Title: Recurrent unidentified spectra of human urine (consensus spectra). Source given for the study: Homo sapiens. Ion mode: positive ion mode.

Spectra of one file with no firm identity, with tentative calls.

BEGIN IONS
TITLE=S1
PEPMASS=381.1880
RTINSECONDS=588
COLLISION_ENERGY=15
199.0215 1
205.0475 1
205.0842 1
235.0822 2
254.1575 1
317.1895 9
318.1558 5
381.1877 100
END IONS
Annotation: Formula candidates: C16H33N2O4S2+, score 0.24.

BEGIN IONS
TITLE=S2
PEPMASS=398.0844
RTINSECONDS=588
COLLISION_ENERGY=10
114.0659 1 C4H8N3O+
222.0758 1 C11H12NO4+
222.1123 1 C12H16NO3+
241.0310 2 C6H13N2O4S2+
245.0917 2 C13H13N2O3+
277.0642 8 C13H13N2O3S+
279.0797 1 C13H15N2O3S+
352.0788 2 C15H18N3O3S2+
357.0194 2
398.0838 100 C16H20N3O5S2+ (precursor)
END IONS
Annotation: Tentatively NC(CSSCC(NC(=O)Cc1c[nH]c2ccccc12)C(=O)O)C(=O)O (C16H19N3O5S2, [M+H]+). Likely class: Carboxylic acids and derivatives. Confidence 0.55.
Ranked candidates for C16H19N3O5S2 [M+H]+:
  NC(CSSCC(NC(=O)Cc1c[nH]c2ccccc12)C(=O)O)C(=O)O, p=55%
  not listed, p=45%

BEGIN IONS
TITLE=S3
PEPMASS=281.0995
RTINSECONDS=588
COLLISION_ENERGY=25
81.0696 1 C6H9+
95.0854 2
110.0712 3 C5H8N3+
137.0959 1
150.0773 7
156.0768 2 C6H10N3O2+
210.1276 2
213.9922 3
214.0454 3
236.1280 1
238.9875 2
239.9954 3
256.9980 1
281.0996 100 C10H13N6O4+ (precursor)
END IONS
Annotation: Ion formula probably C10H13N6O4+. This spectrum alone may not be enough to confirm it. Confidence 0.75.

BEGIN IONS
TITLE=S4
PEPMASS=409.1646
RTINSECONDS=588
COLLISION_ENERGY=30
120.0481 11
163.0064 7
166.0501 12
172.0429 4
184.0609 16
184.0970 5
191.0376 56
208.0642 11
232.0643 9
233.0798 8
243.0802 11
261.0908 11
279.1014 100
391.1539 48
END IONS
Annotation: Losses from the precursor: H2O to 391.1539. Formula candidates: C16H29N2O8S+, score 0.82. Top candidate: [M+H]+ of C16H28N2O8S. If C16H29N2O8S+: main product ions: 391.1539 C16H27N2O7S+, 279.1014 C10H19N2O5S+, 261.0908 C10H17N2O4S+, 243.0802 C10H15N2O3S+, 232.0643 C9H14NO4S+, 208.0642 C7H14NO4S+, 191.0376 C7H11O4S+, 184.0970 C9H14NO3+, 184.0609 C8H10NO4+, 172.0429 C7H10NO2S+, 166.0501 C8H8NO3+, 163.0064 C5H7O4S+, 120.0481 C4H10NOS+.

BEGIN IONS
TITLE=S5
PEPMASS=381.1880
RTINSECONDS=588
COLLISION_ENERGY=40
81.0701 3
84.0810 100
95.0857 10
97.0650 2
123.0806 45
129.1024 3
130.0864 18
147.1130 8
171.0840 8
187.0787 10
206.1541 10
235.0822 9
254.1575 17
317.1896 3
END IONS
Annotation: Formula candidates: C16H33N2O4S2+, score 0.83. Top candidate: [M+H]+ of C16H32N2O4S2. If C16H33N2O4S2+: peaks explained: 254.1575 C14H24NOS+, 235.0822 C10H19O2S2+, 206.1541 C13H20NO+, 187.0787 C9H15O2S+, 171.0840 C9H15OS+, 147.1130 C6H15N2O2+, 130.0864 C6H12NO2+, 123.0806 C8H11O+, 95.0857 C7H11+, 84.0810 C5H10N+.

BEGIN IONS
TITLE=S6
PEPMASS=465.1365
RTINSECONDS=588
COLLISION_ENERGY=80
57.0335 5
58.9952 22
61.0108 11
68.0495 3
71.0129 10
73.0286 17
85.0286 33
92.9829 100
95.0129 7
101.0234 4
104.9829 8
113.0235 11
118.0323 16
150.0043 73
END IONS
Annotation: Formula candidates: C18H29N2O8S2+, score 0.60. If C18H29N2O8S2+: fragments: 118.0323 C4H8NOS+, 113.0235 C5H5O3+, 95.0129 C5H3O2+, 85.0286 C4H5O2+, 73.0286 C3H5O2+, 71.0129 C3H3O2+, 61.0108 C2H5S+, 58.9952 C2H3S+, 57.0335 C3H5O+.

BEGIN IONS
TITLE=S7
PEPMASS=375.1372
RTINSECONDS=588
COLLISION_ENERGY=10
165.0546 2 C9H9O3+
199.0965 6 C10H15O4+
334.0634 1
339.1161 3 C19H19N2O2S+
347.0237 1
352.0257 1
352.0736 1
357.1234 1
375.1374 100 C19H23N2O4S+ (precursor)
END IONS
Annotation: Ion C19H23N2O4S+, likely [M+H]+ of C19H22N2O4S; structure open. This scan alone may not settle the call. Confidence 0.91.

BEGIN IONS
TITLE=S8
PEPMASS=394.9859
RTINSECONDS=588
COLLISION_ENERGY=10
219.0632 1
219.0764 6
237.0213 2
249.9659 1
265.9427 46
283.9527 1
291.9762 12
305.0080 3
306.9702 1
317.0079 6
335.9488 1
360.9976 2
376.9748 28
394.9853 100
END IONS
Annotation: Reads as inorganic or metal-containing ion. Confidence 0.80.

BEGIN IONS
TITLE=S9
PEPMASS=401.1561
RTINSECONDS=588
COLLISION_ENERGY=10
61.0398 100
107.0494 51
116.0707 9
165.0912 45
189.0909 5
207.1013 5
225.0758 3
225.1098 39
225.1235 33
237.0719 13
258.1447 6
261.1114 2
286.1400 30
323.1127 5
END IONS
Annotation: Losses from the precursor: C6H8O6 to 225.1235. By mass alone: 165.0912 C10H13O2+, 116.0707 C5H10NO2+, 107.0494 C7H7O+.

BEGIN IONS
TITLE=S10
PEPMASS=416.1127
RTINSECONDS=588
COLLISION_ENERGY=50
85.0285 28 C4H5O2+
92.0496 50 C6H6N+
93.0575 26 C6H7N+•
99.0554 34 C4H7N2O+
105.0575 37 C7H7N+•
106.0653 79 C7H8N+
108.0446 84 C6H6NO+
110.0716 26 C5H8N3+
121.0524 31 C7H7NO+•
122.0602 24 C7H8NO+
134.0602 70 C8H8NO+
135.0680 100 C8H9NO+•
156.0116 55 C6H6NO2S+
165.0546 17 C9H9O3+
END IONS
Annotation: Likely Cc1cc(NS(=O)(=O)c2ccc(NC3OC(CO)C(O)C(O)C3O)cc2)no1 (C16H21N3O8S, [M+H]+). Likely class: Benzene and substituted derivatives. Confidence 0.72.
Ranked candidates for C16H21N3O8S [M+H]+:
  Cc1cc(NS(=O)(=O)c2ccc(NC3OC(CO)C(O)C(O)C3O)cc2)no1, p=72%
  not listed, p=28%

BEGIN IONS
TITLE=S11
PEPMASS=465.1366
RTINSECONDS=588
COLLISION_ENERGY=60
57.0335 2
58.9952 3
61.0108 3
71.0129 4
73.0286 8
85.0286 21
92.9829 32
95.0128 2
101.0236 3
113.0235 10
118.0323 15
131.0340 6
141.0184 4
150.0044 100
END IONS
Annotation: Formula candidates: C18H29N2O8S2+, score 0.64. If C18H29N2O8S2+: assigned ions: 141.0184 C6H5O4+, 131.0340 C5H7O4+, 118.0323 C4H8NOS+, 113.0235 C5H5O3+, 85.0286 C4H5O2+, 73.0286 C3H5O2+.

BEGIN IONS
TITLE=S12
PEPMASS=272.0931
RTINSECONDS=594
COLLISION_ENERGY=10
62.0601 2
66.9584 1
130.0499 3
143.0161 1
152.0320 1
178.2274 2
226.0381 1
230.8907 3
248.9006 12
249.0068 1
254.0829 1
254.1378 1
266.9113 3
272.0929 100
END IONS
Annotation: By mass alone: 62.0601 C2H8NO+.

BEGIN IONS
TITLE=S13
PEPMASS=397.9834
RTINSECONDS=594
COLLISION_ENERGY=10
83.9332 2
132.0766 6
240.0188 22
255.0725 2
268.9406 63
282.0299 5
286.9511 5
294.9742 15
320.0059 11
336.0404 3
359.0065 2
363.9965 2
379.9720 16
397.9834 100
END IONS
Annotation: Reads as inorganic or metal-containing ion. Confidence 0.80.

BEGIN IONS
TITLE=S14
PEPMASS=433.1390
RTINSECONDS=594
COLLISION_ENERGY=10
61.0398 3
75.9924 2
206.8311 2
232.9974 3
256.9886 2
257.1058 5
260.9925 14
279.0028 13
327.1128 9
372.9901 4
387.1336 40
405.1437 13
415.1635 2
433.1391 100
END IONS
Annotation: Losses from the precursor: CO to 405.1437, CH2O2 to 387.1336, C6H8O6 to 257.1058. Formula candidates: C16H25N4O8S+, score 0.24.

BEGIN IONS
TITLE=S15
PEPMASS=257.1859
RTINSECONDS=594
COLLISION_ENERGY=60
56.9649 31
58.0652 100 C3H8N+
84.0808 70 C5H10N+
84.9595 11
90.9474 10
91.0540 15 C7H7+
98.0963 20 C6H12N+
116.1069 9 C6H14NO+
116.9661 26
135.0072 10
155.1176 16 C8H15N2O+
172.9517 11
190.9341 13
211.1803 92 C12H23N2O+
END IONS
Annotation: Ion formula probably C13H25N2O3+. Confidence 0.59.

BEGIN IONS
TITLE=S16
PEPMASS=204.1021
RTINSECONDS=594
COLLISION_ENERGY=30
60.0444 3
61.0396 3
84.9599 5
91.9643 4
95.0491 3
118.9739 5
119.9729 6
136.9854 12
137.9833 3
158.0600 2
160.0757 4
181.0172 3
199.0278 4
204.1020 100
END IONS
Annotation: Ion formula probably C12H14NO2+. This spectrum alone may not be enough to confirm it.

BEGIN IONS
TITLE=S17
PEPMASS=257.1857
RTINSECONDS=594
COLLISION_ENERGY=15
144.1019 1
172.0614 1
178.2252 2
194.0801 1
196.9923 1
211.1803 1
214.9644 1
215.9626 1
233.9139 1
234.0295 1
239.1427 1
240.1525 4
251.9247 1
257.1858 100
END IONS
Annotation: Ion formula probably C13H25N2O3+. This scan alone may not settle the call.

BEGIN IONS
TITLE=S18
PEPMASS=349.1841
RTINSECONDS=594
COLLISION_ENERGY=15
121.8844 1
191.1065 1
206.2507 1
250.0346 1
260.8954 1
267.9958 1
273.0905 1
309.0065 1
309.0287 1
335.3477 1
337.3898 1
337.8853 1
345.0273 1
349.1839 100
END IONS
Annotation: Ion formula probably C14H30NaO8+. Another ion of the same compound would help confirm this.

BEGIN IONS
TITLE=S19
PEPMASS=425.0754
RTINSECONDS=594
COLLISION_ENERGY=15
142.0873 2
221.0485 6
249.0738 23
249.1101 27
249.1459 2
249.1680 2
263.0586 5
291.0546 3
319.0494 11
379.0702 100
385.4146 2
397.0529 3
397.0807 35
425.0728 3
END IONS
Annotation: Losses from the precursor: CO to 397.0807, CH2O2 to 379.0702. Formula candidates: C12H23N2NaO9PS+, score 0.13.

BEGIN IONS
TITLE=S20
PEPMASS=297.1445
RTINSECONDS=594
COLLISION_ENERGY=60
56.9649 17
70.0652 21 C4H8N+
81.0334 12 C5H5O+
84.0806 15 C5H10N+
84.9597 16
95.0857 16 C7H11+
120.0807 14 C8H10N+
134.0962 14 C9H12N+
135.0914 15 C8H11N2+
136.0994 17 C8H12N2+•
147.0916 100 C9H11N2+
148.0630 12 C8H8N2O+•
163.0868 17 C9H11N2O+
175.0861 13 C10H11N2O+
END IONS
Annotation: Ion C14H21N2O5+, likely [M+H]+ of C14H20N2O5; structure open. Confidence 0.90.

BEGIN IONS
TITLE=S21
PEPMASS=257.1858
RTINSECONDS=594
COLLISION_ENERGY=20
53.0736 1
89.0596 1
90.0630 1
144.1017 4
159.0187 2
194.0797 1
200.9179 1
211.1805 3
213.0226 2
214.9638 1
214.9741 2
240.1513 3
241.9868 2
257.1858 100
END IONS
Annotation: Ion formula probably C13H25N2O3+. This scan alone may not settle the call.

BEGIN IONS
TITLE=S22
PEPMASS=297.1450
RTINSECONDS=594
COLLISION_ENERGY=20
61.0396 12
103.0390 10 C4H7O3+
121.0286 92 C7H5O2+
139.0391 8 C7H7O3+
141.0181 10 C6H5O4+
163.0867 24 C9H11N2O+
175.0868 65 C10H11N2O+
218.0464 49
232.9283 12
253.1546 15 C13H21N2O3+
261.1239 10 C14H17N2O3+
274.8803 8
279.1342 49 C14H19N2O4+
297.1450 100 C14H21N2O5+ (precursor)
END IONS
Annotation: Ion C14H21N2O5+, likely [M+H]+ of C14H20N2O5; structure open. Confidence 0.72.

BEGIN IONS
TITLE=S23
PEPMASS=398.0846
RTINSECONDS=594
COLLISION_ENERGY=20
114.0664 9 C4H8N3O+
130.0652 21 C9H8N+
146.0601 9 C9H8NO+
158.0597 5 C10H8NO+
178.2195 22
194.0270 10 C9H8NO2S+
222.1128 10 C12H16NO3+
241.0315 27
245.0925 8 C13H13N2O3+
249.0696 12 C12H13N2O2S+
277.0646 100 C13H13N2O3S+
279.0802 30 C13H15N2O3S+
352.0775 5
398.0848 41 C16H20N3O5S2+ (precursor)
END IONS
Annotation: Tentatively NC(CSSCC(NC(=O)Cc1c[nH]c2ccccc12)C(=O)O)C(=O)O (C16H19N3O5S2, [M+H]+). Likely class: Carboxylic acids and derivatives. Confidence 0.54.
Ranked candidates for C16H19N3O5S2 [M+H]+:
  NC(CSSCC(NC(=O)Cc1c[nH]c2ccccc12)C(=O)O)C(=O)O, p=54%
  not listed, p=46%

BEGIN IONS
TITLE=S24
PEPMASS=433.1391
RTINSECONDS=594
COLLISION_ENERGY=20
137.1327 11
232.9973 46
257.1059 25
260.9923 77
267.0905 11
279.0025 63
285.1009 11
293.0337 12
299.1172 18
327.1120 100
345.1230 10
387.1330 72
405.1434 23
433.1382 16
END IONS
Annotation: Losses from the precursor: CO to 405.1434, CH2O2 to 387.1330, C6H8O6 to 257.1059. By mass alone: 137.1327 C10H17+. Formula candidates: C16H25N4O8S+, score 0.26.

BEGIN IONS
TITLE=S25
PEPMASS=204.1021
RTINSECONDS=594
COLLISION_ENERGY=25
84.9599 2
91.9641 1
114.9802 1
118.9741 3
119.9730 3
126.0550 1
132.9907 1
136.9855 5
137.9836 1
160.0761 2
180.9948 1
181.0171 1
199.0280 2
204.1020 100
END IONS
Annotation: Losses from the precursor: C6H6 to 126.0550. By mass alone: 126.0550 C6H8NO2+.

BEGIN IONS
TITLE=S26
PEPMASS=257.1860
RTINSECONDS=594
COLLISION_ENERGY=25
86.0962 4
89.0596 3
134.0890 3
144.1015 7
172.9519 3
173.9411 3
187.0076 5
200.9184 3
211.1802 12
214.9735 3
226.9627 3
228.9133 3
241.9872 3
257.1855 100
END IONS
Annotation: Ion formula probably C13H25N2O3+.

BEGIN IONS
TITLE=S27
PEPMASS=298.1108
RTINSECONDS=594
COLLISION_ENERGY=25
121.0274 34
136.0608 13 C4H10NO4+
187.1111 13 C13H15O+
208.0276 10
218.1535 100 C14H20NO+
219.1573 6
226.0383 5
254.0711 9
255.1017 8
274.1115 11
275.0698 30
292.1222 11
293.0807 9
298.1105 70 C14H20NO4S+ (precursor)
END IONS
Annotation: Ion C14H20NO4S+, likely [M+H]+ of C14H19NO4S; structure open. Likely class: Organic sulfuric acids and derivatives. This scan alone may not settle the call. Confidence 0.85.

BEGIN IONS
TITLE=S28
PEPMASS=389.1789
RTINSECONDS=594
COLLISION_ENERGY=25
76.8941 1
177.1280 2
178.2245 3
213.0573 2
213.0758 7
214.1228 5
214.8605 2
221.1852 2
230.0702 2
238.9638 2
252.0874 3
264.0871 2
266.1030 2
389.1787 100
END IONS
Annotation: Ion formula probably C16H30NaO9+. Another ion of the same compound would help confirm this.

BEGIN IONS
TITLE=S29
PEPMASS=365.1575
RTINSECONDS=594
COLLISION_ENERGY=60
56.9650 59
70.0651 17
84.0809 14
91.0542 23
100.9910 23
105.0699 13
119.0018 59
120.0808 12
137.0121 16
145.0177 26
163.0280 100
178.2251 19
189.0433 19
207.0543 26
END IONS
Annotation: By mass alone: 120.0808 C8H10N+, 105.0699 C8H9+, 91.0542 C7H7+, 84.0809 C5H10N+, 70.0651 C4H8N+. Possible markers: 91.0542 (benzyl or tropylium), 70.0651 (proline immonium).
